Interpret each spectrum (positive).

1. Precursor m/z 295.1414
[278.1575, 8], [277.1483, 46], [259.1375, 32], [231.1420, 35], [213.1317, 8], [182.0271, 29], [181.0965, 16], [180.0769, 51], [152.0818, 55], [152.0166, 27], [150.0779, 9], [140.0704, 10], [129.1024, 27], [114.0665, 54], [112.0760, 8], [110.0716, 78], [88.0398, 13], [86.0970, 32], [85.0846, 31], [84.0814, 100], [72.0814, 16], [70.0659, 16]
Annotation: Fragments with one fitting formula: 152.0818 C7H10N3O+, 150.0779 C6H8N5+, 129.1024 C6H13N2O+, 114.0665 C4H8N3O+, 112.0760 C6H10NO+, 110.0716 C5H8N3+, 88.0398 C3H6NO2+, 86.0970 C5H12N+, 84.0814 C5H10N+, 72.0814 C4H10N+, 70.0659 C4H8N+. No confident formula. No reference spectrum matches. Retention time: 2.5 min.

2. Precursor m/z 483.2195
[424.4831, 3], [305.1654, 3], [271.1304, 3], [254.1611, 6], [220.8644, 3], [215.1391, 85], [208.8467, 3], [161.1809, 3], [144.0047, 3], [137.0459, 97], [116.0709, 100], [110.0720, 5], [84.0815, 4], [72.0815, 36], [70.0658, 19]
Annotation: Fragments with one fitting formula: 137.0459 C5H5N4O+, 116.0709 C5H10NO2+, 72.0815 C4H10N+, 70.0658 C4H8N+. Ranked ion formulas (unconfirmed): C20H31N6O8+ 0.13. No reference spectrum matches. Retention time: 2.6 min.

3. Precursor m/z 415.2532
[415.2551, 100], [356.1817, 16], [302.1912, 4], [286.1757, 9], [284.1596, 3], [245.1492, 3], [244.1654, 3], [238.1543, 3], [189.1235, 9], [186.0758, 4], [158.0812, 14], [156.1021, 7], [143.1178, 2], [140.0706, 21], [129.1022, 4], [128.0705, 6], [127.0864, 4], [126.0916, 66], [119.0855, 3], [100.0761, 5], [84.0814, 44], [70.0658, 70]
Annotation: Tentative composition C19H35N4O6+. Confidence 0.78. Retention time: 2.7 min.
Peak formulas, by exact mass: 70.0658 C4H8N+; 84.0814 C5H10N+; 100.0761 C5H10NO+; 126.0916 C7H12NO+; 127.0864 C6H11N2O+; 128.0705 C6H10NO2+; 129.1022 C6H13N2O+; 140.0706 C7H10NO2+; 156.1021 C8H14NO2+; 158.0812 C7H12NO3+; 186.0758 C8H12NO4+; 189.1235 C8H17N2O3+; 245.1492 C11H21N2O4+; 286.1757 C13H24N3O4+; 356.1817 C16H26N3O6+; 415.2551 precursor

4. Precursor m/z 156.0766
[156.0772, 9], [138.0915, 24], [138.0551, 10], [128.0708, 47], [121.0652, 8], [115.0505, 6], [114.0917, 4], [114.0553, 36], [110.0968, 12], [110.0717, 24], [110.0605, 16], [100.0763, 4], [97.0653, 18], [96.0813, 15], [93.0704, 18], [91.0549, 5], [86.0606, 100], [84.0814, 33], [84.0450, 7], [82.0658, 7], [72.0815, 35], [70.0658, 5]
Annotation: [M+H]+ of C6H9N3O2; best candidate, uncertain: histidine, NC(Cc1c[nH]cn1)C(=O)O. Confidence 0.63. Retention time: 2.7 min.
Peak formulas, by exact mass: 70.0658 C4H8N+; 72.0815 C4H10N+; 82.0658 C5H8N+; 84.0450 C4H6NO+; 84.0814 C5H10N+; 86.0606 C4H8NO+; 110.0717 C5H8N3+; 114.0553 C5H8NO2+; 115.0505 C4H7N2O2+; 156.0772 precursor
Ranked candidates for C6H9N3O2 [M+H]+: 63% histidine, NC(Cc1c[nH]cn1)C(=O)O; 37% none of these

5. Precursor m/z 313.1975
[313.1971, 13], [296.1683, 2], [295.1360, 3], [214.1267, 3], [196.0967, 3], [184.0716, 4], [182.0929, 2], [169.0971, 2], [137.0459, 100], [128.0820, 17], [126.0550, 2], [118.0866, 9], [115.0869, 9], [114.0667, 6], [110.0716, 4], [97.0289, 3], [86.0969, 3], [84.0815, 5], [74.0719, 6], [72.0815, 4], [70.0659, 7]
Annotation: Tentative composition C13H25N6O3+. This spectrum alone may not be enough to confirm it. Confidence 0.52. Retention time: 2.7 min.
Peak formulas, by exact mass: 70.0659 C4H8N+; 72.0815 C4H10N+; 84.0815 C5H10N+; 114.0667 C4H8N3O+; 115.0869 C5H11N2O+; 118.0866 C5H12NO2+; 128.0820 C5H10N3O+; 137.0459 C5H5N4O+; 313.1971 precursor
Ranked candidates for C13H24N6O3 [M+H]+: 10% NC(=O)C1CCCN1C(=O)CNC(=O)CCCCN=C(N)N (in silico); 90% none of these

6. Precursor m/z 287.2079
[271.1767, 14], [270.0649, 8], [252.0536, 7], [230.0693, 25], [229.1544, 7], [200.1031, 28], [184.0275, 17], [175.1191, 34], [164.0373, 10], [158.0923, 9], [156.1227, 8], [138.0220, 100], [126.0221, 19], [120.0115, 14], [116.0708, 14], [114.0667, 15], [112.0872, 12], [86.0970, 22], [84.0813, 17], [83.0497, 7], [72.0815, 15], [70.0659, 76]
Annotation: Tentative composition C13H27N4O3+. Likely class: Carboxylic acids and derivatives. Confidence 0.60. Retention time: 2.7 min.
Peak formulas, by exact mass: 70.0659 C4H8N+; 72.0815 C4H10N+; 83.0497 C5H7O+; 84.0813 C5H10N+; 86.0970 C5H12N+; 112.0872 C5H10N3+; 114.0667 C4H8N3O+; 116.0708 C5H10NO2+; 158.0923 C6H12N3O2+; 175.1191 C6H15N4O2+; 200.1031 C8H14N3O3+; 229.1544 C11H21N2O3+; 271.1767 C12H23N4O3+

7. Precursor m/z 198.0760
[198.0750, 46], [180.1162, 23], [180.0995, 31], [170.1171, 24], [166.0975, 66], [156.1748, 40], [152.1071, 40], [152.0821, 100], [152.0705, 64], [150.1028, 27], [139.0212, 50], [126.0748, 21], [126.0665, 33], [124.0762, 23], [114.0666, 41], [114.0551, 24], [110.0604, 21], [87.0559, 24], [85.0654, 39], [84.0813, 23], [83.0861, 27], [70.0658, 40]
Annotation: Tentative composition C9H12NO4+. Retention time: 2.8 min.

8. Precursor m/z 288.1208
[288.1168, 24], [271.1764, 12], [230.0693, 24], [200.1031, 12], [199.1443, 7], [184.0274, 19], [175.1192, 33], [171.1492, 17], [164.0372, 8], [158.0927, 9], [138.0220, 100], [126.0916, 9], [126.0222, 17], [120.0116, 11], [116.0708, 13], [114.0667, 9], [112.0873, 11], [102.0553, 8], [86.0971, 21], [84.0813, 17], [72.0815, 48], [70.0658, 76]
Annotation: Fragments with one fitting formula: 158.0927 C6H12N3O2+, 126.0916 C7H12NO+, 116.0708 C5H10NO2+, 114.0667 C4H8N3O+, 112.0873 C5H10N3+, 102.0553 C4H8NO2+, 86.0971 C5H12N+, 84.0813 C5H10N+, 72.0815 C4H10N+, 70.0658 C4H8N+. No confident formula. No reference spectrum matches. Retention time: 2.8 min.

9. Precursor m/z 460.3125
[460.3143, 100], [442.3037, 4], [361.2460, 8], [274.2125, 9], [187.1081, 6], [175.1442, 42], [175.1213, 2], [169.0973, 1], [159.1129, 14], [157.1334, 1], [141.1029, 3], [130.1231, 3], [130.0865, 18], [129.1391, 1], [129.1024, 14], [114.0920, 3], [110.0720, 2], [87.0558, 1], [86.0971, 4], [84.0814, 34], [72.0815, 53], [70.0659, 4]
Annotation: Likely formula C21H41N5O6 ([M+H]+, ion C21H42N5O6+). Confidence 0.77. Retention time: 2.9 min.
Peak formulas, by exact mass: 70.0659 C4H8N+; 72.0815 C4H10N+; 84.0814 C5H10N+; 86.0971 C5H12N+; 114.0920 C6H12NO+; 129.1024 C6H13N2O+; 130.0865 C6H12NO2+; 130.1231 C7H16NO+; 141.1029 C7H13N2O+; 159.1129 C7H15N2O2+; 175.1442 C8H19N2O2+; 187.1081 C8H15N2O3+; 274.2125 C13H28N3O3+; 361.2460 C16H33N4O5+; 442.3037 C21H40N5O5+; 460.3143 precursor
Ranked candidates for C21H41N5O6 [M+H]+: 19% CC(C)CC(NC(=O)CCC(N)C(=O)O)C(=O)NC(CCCCNCCCCN)C(=O)O; 4% CCC(C)C(NC(=O)C(C)N)C(=O)NC(C(=O)NC(CCCCN(C)C)C(=O)O)C(C)O (in silico); 77% none of these

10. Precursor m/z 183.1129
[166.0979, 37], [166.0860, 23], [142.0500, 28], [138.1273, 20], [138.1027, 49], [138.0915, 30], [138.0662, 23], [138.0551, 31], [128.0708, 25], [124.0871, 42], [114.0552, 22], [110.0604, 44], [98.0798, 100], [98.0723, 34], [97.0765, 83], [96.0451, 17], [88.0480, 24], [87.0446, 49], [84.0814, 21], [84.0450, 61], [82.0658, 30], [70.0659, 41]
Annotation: Tentative composition C9H15N2O2+. This ion alone may not settle the call. Confidence 0.70. Retention time: 2.9 min.
Peak formulas, by exact mass: 70.0659 C4H8N+; 82.0658 C5H8N+; 84.0450 C4H6NO+; 84.0814 C5H10N+; 87.0446 C4H7O2+; 96.0451 C5H6NO+; 97.0765 C5H9N2+; 110.0604 C6H8NO+; 114.0552 C5H8NO2+; 128.0708 C6H10NO2+; 138.0551 C7H8NO2+; 138.0915 C8H12NO+; 166.0860 C9H12NO2+

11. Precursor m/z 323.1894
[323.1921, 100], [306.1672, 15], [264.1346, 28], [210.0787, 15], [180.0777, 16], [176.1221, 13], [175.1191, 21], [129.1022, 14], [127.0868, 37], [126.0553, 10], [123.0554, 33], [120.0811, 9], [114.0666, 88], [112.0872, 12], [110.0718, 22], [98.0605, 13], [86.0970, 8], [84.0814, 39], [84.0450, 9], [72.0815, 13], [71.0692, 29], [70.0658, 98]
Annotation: Fragments with one fitting formula: 129.1022 C6H13N2O+, 127.0868 C6H11N2O+, 123.0554 C6H7N2O+, 120.0811 C8H10N+, 114.0666 C4H8N3O+, 112.0872 C5H10N3+, 110.0718 C5H8N3+, 98.0605 C5H8NO+, 86.0970 C5H12N+, 84.0814 C5H10N+, 84.0450 C4H6NO+, 72.0815 C4H10N+, 70.0658 C4H8N+. No confident formula. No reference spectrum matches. Retention time: 2.9 min.

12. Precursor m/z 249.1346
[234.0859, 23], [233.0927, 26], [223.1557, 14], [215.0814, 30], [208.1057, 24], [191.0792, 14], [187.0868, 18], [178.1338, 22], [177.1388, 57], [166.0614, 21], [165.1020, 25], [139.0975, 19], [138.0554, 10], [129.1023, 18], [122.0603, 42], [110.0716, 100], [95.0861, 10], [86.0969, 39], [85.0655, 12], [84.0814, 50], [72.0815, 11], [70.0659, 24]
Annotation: Tentative composition C12H17N4O2+. This spectrum alone may not be enough to confirm it. Confidence 0.67. Retention time: 2.9 min.
Peak formulas, by exact mass: 70.0659 C4H8N+; 72.0815 C4H10N+; 84.0814 C5H10N+; 85.0655 C5H9O+; 86.0969 C5H12N+; 95.0861 C7H11+; 110.0716 C5H8N3+; 122.0603 C7H8NO+; 129.1023 C6H13N2O+; 138.0554 C7H8NO2+; 139.0975 C6H11N4+; 165.1020 C9H13N2O+; 166.0614 C7H8N3O2+; 177.1388 C11H17N2+; 178.1338 C10H16N3+; 187.0868 C11H11N2O+
Ranked candidates for C12H16N4O2 [M+H]+: 29% Histidylproline diketopiperazine, O=C1NC(Cc2cnc[nH]2)C(=O)N2CCCCC12; 71% none of these

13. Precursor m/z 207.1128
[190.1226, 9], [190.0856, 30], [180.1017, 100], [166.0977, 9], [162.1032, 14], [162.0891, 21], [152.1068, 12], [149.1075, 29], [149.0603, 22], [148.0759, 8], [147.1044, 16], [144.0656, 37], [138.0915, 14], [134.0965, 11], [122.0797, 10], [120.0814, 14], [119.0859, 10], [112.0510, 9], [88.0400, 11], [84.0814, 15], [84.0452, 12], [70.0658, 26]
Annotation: Likely formula C11H14N2O2 ([M+H]+, ion C11H15N2O2+). Confidence 0.72. Retention time: 2.9 min.
Peak formulas, by exact mass: 70.0658 C4H8N+; 84.0452 C4H6NO+; 84.0814 C5H10N+; 88.0400 C3H6NO2+; 119.0859 C9H11+; 120.0814 C8H10N+; 134.0965 C9H12N+; 138.0915 C8H12NO+; 147.1044 C10H13N+•; 148.0759 C9H10NO+; 149.0603 C9H9O2+; 149.1075 C9H13N2+; 152.1068 C9H14NO+; 180.1017 C10H14NO2+; 190.0856 C11H12NO2+

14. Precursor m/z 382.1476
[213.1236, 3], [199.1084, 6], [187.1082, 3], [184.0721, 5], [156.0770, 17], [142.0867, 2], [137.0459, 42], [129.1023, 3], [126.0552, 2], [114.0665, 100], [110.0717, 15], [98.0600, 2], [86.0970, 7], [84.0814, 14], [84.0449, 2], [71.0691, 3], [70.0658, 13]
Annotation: Fragments with one fitting formula: 156.0770 C6H10N3O2+, 137.0459 C5H5N4O+, 114.0665 C4H8N3O+, 110.0717 C5H8N3+, 86.0970 C5H12N+, 84.0814 C5H10N+, 70.0658 C4H8N+. No confident formula. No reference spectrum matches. Retention time: 3.0 min.

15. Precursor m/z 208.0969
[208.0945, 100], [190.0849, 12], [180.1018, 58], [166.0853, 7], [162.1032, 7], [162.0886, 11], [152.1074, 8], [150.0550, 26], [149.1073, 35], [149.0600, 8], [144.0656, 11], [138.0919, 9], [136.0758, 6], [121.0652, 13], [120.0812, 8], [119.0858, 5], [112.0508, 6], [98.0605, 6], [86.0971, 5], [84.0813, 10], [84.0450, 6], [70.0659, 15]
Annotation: Precursor loses CO to 180.1018. Fragments with one fitting formula: 162.1032 C9H12N3+, 152.1074 C9H14NO+, 138.0919 C8H12NO+, 136.0758 C8H10NO+, 121.0652 C8H9O+, 120.0812 C8H10N+, 119.0858 C9H11+, 98.0605 C5H8NO+, 86.0971 C5H12N+, 84.0813 C5H10N+, 84.0450 C4H6NO+, 70.0659 C4H8N+. No confident formula. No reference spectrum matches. Retention time: 3.0 min.

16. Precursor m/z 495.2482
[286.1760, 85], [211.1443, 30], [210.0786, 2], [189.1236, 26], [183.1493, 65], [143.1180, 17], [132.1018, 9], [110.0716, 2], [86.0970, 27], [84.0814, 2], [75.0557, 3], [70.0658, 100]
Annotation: Fragments with one fitting formula: 143.1180 C7H15N2O+, 132.1018 C6H14NO2+, 86.0970 C5H12N+, 70.0658 C4H8N+. No confident formula. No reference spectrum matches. Retention time: 3.1 min.

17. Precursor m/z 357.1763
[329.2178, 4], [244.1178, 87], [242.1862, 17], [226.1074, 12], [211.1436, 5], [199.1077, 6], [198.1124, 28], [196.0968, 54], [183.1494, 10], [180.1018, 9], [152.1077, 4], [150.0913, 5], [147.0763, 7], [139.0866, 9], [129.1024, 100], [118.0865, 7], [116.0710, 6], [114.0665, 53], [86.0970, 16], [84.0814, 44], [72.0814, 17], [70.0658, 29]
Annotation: Tentative composition C15H25N4O6+. Confidence 0.57. Retention time: 3.2 min.
Peak formulas, by exact mass: 70.0658 C4H8N+; 72.0814 C4H10N+; 84.0814 C5H10N+; 86.0970 C5H12N+; 114.0665 C4H8N3O+; 118.0865 C5H12NO2+; 129.1024 C6H13N2O+; 139.0866 C7H11N2O+; 147.0763 C5H11N2O3+; 150.0913 C9H12NO+; 180.1018 C10H14NO2+; 183.1494 C10H19N2O+; 196.0968 C10H14NO3+; 198.1124 C10H16NO3+; 199.1077 C9H15N2O3+; 211.1436 C11H19N2O2+; 226.1074 C11H16NO4+; 242.1862 C12H24N3O2+; 244.1178 C11H18NO5+

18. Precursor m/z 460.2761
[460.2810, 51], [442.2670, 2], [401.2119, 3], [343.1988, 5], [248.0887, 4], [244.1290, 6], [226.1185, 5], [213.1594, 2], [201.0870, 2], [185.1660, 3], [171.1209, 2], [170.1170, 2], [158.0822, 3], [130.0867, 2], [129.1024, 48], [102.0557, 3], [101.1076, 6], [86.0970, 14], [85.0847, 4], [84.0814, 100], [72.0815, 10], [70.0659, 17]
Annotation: Fragments with one fitting formula: 129.1024 C6H13N2O+, 101.1076 C5H13N2+, 86.0970 C5H12N+, 84.0814 C5H10N+, 72.0815 C4H10N+, 70.0659 C4H8N+. Ranked ion formulas (unconfirmed): C20H38N5O7+ 0.44. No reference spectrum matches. Retention time: 3.4 min.

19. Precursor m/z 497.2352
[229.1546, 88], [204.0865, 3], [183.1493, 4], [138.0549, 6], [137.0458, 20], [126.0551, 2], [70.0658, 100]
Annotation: Fragments with one fitting formula: 138.0549 C7H8NO2+, 137.0458 C5H5N4O+, 70.0658 C4H8N+. Ranked ion formulas (unconfirmed): C21H33N6O8+ 0.12. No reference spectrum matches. Retention time: 3.5 min.

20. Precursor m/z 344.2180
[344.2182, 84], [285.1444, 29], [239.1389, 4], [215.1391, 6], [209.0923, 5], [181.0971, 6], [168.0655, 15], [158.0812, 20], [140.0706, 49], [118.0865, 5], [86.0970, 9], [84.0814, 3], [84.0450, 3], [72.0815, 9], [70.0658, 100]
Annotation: Tentative composition C16H30N3O5+. Confidence 0.59. Retention time: 3.5 min.
Peak formulas, by exact mass: 70.0658 C4H8N+; 72.0815 C4H10N+; 86.0970 C5H12N+; 118.0865 C5H12NO2+; 140.0706 C7H10NO2+; 158.0812 C7H12NO3+; 168.0655 C8H10NO3+; 181.0971 C9H13N2O2+; 215.1391 C10H19N2O3+; 239.1389 C12H19N2O3+; 285.1444 C13H21N2O5+; 344.2182 precursor

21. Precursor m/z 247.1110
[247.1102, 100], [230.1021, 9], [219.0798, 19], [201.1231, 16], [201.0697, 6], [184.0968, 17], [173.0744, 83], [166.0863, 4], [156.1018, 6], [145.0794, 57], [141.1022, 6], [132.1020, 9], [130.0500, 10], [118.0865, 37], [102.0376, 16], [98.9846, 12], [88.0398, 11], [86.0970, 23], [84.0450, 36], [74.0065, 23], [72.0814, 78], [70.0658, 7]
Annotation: Tentative composition C10H19N2O3S+. Likely class: Carboxylic acids and derivatives. Confidence 0.82. Retention time: 3.6 min.
Peak formulas, by exact mass: 70.0658 C4H8N+; 72.0814 C4H10N+; 74.0065 C2H4NS+; 84.0450 C4H6NO+; 86.0970 C5H12N+; 88.0398 C3H6NO2+; 102.0376 C4H8NS+; 118.0865 C5H12NO2+; 130.0500 C5H8NO3+; 132.1020 C6H14NO2+; 141.1022 C7H13N2O+; 145.0794 C6H13N2S+; 156.1018 C8H14NO2+; 166.0863 C9H12NO2+; 173.0744 C7H13N2OS+; 184.0968 C9H14NO3+; 201.0697 C8H13N2O2S+; 201.1231 C9H17N2O3+; 219.0798 C8H15N2O3S+; 247.1102 precursor

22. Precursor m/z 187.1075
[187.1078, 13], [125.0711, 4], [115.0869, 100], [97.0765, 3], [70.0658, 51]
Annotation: Likely 2-hydroxy-N-(2-oxopiperidin-3-yl)propanamide, CC(O)C(=O)NC1CCCNC1=O (C8H14N2O3, [M+H]+). Likely class: Carboxylic acids and derivatives. Confidence 0.77. Retention time: 3.6 min.
Peak formulas, by exact mass: 70.0658 C4H8N+; 115.0869 C5H11N2O+ from *NC1CCCNC1=O; 187.1078 precursor
Ranked candidates for C8H14N2O3 [M+H]+: 77% 2-hydroxy-N-(2-oxopiperidin-3-yl)propanamide, CC(O)C(=O)NC1CCCNC1=O; 23% none of these

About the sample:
Acquired on: Q Exactive
This injection: extract: methanol; medium: SY; run type: medium control
Study: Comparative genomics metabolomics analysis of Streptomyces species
